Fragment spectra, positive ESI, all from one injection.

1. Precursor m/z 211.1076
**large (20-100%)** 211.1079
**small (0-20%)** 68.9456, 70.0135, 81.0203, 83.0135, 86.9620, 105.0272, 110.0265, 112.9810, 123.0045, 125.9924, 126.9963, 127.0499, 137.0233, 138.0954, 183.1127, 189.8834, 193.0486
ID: Mass differences fit CO to 183.1127. Fragments with one fitting formula: 83.0135 C4H3O2+. Observed at 4.4 min.

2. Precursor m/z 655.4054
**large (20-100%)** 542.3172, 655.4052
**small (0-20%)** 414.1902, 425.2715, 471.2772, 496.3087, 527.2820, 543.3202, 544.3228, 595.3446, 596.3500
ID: Unknown. Observed at 4.9 min.

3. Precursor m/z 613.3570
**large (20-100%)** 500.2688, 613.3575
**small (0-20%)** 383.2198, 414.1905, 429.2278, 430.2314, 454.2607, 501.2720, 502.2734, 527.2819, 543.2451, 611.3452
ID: Unknown. Observed at 4.4 min.

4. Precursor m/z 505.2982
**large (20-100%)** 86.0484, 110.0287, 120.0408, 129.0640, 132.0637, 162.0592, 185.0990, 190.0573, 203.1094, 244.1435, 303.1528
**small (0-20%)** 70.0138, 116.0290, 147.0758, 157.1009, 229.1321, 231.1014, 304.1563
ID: Fragments with one fitting formula: 157.1009 C12H13+, 147.0758 C5H11N2O3+. Observed at 4.0 min.

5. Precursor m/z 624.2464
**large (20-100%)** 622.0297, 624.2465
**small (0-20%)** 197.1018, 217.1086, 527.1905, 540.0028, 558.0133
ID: Tentative composition C29H39N5NaO7S+. The call may need more than this one scan. Much of the strong signal is not assigned to this ion. Observed at 3.4 min.

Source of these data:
Source: Photobacterium galatheae
Instrument: impact HD
This injection: setting: growth temperature 28 C; extract: methanol; medium: DSMZ medium 535; strain: DSM 100496
Title: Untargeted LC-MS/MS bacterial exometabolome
